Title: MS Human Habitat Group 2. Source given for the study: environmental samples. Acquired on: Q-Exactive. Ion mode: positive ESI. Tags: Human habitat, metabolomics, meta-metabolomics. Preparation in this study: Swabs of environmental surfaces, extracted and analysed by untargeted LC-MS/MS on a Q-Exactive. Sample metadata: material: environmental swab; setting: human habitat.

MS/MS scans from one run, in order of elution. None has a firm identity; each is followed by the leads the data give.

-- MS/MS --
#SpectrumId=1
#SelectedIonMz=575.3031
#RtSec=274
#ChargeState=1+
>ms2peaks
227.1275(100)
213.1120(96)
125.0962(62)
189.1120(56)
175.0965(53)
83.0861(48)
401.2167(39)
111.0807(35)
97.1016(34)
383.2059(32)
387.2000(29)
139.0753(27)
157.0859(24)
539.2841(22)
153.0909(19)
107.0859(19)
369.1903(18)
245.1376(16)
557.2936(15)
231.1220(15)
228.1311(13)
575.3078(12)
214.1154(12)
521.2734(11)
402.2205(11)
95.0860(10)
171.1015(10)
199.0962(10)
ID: Best ion formula, uncertain: C28H47O12+.
Fragment ions: 83.0861 = C6H11+; 95.0860 = C7H11+; 97.1016 = C7H13+; 107.0859 = C8H11+; 111.0807 = C7H11O+; 125.0962 = C8H13O+; 139.0753 = C8H11O2+; 153.0909 = C9H13O2+; 157.0859 = C8H13O3+; 171.1015 = C9H15O3+; 175.0965 = C8H15O4+; 189.1120 = C9H17O4+; 199.0962 = C10H15O4+; 213.1120 = C11H17O4+; 227.1275 = C12H19O4+; 245.1376 = C12H21O5+; 369.1903 = C19H29O7+; 383.2059 = C20H31O7+ (loss of C8H16O5); 401.2167 = C20H33O8+ (loss of C8H14O4); 521.2734 = C28H41O9+ (loss of 3 H2O); 539.2841 = C28H43O10+ (loss of 2 H2O); 575.3078 = precursor

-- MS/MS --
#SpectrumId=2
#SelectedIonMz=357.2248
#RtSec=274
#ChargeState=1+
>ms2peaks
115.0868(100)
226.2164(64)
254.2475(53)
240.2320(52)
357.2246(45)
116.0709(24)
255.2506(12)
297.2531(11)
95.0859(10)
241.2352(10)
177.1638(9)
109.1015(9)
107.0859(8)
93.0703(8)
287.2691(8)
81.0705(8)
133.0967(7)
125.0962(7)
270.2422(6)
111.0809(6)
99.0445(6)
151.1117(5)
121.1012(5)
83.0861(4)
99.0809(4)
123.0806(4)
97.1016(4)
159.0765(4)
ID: Ion formula C17H34NaO6+; adduct and structure open. This ion alone may not settle the call. Some main peaks are unassigned, so the spectrum may be mixed.

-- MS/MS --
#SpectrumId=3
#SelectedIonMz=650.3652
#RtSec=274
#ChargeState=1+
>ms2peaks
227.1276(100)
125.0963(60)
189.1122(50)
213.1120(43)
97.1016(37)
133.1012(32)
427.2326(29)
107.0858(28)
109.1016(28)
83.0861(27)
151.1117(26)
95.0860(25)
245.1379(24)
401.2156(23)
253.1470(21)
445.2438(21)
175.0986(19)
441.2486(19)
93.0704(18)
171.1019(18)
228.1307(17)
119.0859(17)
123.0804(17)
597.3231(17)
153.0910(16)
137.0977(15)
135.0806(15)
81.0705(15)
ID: Low-mass fragments fit 171.1019 C9H15O3+, 135.0806 C9H11O+, 125.0963 C8H13O+, 123.0804 C8H11O+, 119.0859 C9H11+, 109.1016 C8H13+, 107.0858 C8H11+, 97.1016 C7H13+, 95.0860 C7H11+, 93.0704 C7H9+, 83.0861 C6H11+, 81.0705 C6H9+.

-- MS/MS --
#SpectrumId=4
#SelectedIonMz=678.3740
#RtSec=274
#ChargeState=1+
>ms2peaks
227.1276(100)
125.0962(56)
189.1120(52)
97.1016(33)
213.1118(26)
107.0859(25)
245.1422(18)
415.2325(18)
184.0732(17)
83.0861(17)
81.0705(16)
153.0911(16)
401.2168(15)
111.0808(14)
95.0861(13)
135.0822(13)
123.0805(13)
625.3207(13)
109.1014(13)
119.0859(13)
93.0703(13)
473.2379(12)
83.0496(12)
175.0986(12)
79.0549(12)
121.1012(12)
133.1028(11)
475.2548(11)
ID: Low-mass fragments fit 125.0962 C8H13O+, 123.0805 C8H11O+, 121.1012 C9H13+, 119.0859 C9H11+, 111.0808 C7H11O+, 109.1014 C8H13+, 107.0859 C8H11+, 97.1016 C7H13+, 95.0861 C7H11+, 93.0703 C7H9+, 83.0861 C6H11+, 83.0496 C5H7O+, 81.0705 C6H9+, 79.0549 C6H7+.

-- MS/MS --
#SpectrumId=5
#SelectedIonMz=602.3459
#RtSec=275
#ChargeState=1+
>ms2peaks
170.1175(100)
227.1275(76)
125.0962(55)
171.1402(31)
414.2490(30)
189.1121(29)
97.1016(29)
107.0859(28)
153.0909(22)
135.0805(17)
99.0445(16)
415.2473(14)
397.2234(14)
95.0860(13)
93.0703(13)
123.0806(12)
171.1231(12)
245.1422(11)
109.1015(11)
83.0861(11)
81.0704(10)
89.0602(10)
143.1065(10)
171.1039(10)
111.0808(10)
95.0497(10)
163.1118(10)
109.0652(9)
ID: Low-mass fragments fit 163.1118 C11H15O+, 135.0805 C9H11O+, 125.0962 C8H13O+, 123.0806 C8H11O+, 111.0808 C7H11O+, 109.1015 C8H13+, 109.0652 C7H9O+, 107.0859 C8H11+, 99.0445 C5H7O2+, 97.1016 C7H13+, 95.0860 C7H11+, 95.0497 C6H7O+, 93.0703 C7H9+, 89.0602 C4H9O2+, 83.0861 C6H11+, 81.0704 C6H9+. Tentative formulas, best first: C30H53NO9P+ (score 0.47, explains 91%).

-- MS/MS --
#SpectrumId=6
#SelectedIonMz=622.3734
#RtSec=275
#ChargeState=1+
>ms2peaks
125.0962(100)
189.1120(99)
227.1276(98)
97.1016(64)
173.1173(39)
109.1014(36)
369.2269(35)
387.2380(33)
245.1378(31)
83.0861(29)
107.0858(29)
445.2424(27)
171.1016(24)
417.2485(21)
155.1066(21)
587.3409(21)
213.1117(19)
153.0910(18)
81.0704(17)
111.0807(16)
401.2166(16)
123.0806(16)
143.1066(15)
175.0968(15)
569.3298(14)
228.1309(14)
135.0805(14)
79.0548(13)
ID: Low-mass fragments fit 135.0805 C9H11O+, 125.0962 C8H13O+, 123.0806 C8H11O+, 111.0807 C7H11O+, 109.1014 C8H13+, 107.0858 C8H11+, 97.1016 C7H13+, 83.0861 C6H11+, 81.0704 C6H9+, 79.0548 C6H7+.

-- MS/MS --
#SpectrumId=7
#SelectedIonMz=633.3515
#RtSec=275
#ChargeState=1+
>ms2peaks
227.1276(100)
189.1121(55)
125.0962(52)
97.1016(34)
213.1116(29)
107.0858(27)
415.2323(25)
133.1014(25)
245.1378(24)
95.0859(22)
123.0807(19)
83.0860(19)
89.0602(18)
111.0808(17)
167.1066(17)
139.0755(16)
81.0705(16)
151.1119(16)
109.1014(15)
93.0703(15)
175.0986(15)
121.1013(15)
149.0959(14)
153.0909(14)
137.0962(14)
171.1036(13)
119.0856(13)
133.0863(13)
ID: Low-mass fragments fit 151.1119 C10H15O+, 137.0962 C9H13O+, 125.0962 C8H13O+, 123.0807 C8H11O+, 121.1013 C9H13+, 119.0856 C9H11+, 111.0808 C7H11O+, 109.1014 C8H13+, 107.0858 C8H11+, 97.1016 C7H13+, 95.0859 C7H11+, 93.0703 C7H9+, 89.0602 C4H9O2+, 83.0860 C6H11+, 81.0705 C6H9+.

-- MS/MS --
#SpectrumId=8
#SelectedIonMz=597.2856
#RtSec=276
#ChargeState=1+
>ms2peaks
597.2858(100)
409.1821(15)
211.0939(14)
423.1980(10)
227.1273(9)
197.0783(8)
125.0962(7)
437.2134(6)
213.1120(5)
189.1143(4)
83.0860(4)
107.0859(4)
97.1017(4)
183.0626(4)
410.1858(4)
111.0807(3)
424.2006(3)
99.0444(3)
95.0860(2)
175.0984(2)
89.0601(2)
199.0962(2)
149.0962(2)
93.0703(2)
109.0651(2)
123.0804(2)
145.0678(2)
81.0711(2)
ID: Best ion formula, uncertain: C28H46NaO12+.
Fragment ions: 83.0860 = C6H11+; 89.0601 = C4H9O2+; 93.0703 = C7H9+; 95.0860 = C7H11+; 97.1017 = C7H13+; 99.0444 = C5H7O2+; 107.0859 = C8H11+; 109.0651 = C7H9O+; 111.0807 = C7H11O+; 123.0804 = C8H11O+; 125.0962 = C8H13O+; 149.0962 = C10H13O+; 183.0626 = C7H12NaO4+; 197.0783 = C8H14NaO4+; 199.0962 = C10H15O4+; 211.0939 = C9H16NaO4+; 213.1120 = C11H17O4+; 227.1273 = C12H19O4+; 409.1821 = C19H30NaO8+ (loss of C9H16O4); 423.1980 = C20H32NaO8+ (loss of C8H14O4); 437.2134 = C21H34NaO8+ (loss of C7H12O4); 597.2858 = precursor
